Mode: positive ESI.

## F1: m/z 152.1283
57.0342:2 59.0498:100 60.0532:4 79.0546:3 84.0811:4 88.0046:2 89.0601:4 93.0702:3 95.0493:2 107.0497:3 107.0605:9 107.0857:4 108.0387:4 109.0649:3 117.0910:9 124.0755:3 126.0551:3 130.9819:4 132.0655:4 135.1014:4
No formula scored well. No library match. Retention time: 7.8 min.

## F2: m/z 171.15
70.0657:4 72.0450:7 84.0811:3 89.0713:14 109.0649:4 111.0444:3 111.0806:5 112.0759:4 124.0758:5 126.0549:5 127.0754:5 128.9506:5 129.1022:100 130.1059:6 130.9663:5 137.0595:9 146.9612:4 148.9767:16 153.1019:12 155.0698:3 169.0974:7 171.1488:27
Fragments with one fitting formula: 89.0713 C3H9N2O+, 72.0450 C3H6NO+. No formula scored well. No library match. Retention time: 7.8 min.

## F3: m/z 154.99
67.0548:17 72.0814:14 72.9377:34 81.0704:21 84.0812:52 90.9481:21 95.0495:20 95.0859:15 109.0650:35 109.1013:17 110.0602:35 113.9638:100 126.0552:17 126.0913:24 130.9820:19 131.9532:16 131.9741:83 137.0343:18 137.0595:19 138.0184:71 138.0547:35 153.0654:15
Probably not a sample metabolite as such: iron adduct ion, FeC4H7N2O+. A better scan would help confirm this. (p = 0.93). Retention time: 7.8 min.

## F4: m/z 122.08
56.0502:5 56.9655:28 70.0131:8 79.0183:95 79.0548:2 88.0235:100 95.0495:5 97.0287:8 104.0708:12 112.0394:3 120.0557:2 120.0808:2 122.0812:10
Fragments with one fitting formula: 104.0708 C4H10NO2+. No formula scored well. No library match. Retention time: 7.8 min.

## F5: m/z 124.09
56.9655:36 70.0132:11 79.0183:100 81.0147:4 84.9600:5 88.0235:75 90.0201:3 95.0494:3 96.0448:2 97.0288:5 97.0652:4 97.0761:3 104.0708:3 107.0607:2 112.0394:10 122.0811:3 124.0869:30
No formula scored well. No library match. Retention time: 7.9 min.

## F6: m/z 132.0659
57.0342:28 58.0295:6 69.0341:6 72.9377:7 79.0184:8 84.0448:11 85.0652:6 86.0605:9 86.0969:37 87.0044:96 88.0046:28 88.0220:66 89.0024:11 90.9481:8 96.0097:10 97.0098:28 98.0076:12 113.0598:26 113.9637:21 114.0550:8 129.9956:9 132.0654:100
Fragments with one fitting formula: 114.0550 C5H8NO2+, 86.0605 C4H8NO+, 85.0652 C5H9O+, 84.0448 C4H6NO+, 69.0341 C4H5O+, 58.0295 C2H4NO+, 57.0342 C3H5O+. No formula scored well. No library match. Retention time: 7.9 min.

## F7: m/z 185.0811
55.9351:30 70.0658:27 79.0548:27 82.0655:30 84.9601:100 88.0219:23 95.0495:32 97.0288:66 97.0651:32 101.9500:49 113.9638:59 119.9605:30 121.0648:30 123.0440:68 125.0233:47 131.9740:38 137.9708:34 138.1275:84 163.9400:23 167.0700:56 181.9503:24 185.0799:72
Fragments with one fitting formula: 97.0651 C6H9O+, 97.0288 C5H5O2+, 95.0495 C6H7O+, 82.0655 C5H8N+, 79.0548 C6H7+. No formula scored well. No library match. Retention time: 7.9 min.

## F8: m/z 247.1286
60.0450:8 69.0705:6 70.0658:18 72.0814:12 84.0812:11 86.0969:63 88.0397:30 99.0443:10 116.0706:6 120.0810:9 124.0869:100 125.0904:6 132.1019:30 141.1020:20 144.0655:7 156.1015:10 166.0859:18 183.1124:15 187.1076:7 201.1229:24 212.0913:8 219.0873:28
Fragments with one fitting formula: 144.0655 C6H10NO3+, 124.0869 C6H10N3+, 120.0810 C8H10N+, 116.0706 C5H10NO2+, 99.0443 C5H7O2+, 88.0397 C3H6NO2+, 86.0969 C5H12N+, 84.0812 C5H10N+, 72.0814 C4H10N+, 70.0658 C4H8N+, 69.0705 C5H9+, 60.0450 C2H6NO+. No formula scored well. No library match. Retention time: 7.9 min.

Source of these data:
Sample origin: Nostoc punctiforme
Mass spectrometer: Q Exactive
Preparation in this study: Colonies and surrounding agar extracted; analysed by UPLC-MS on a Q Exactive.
Strain: ATCC 29133 (PCC 73102)
Genotype: wild type
Extract: colony and surrounding agar
Medium: BG110 agar (no nitrogen)
Dataset: Nostoc punctiforme ATCC 29133
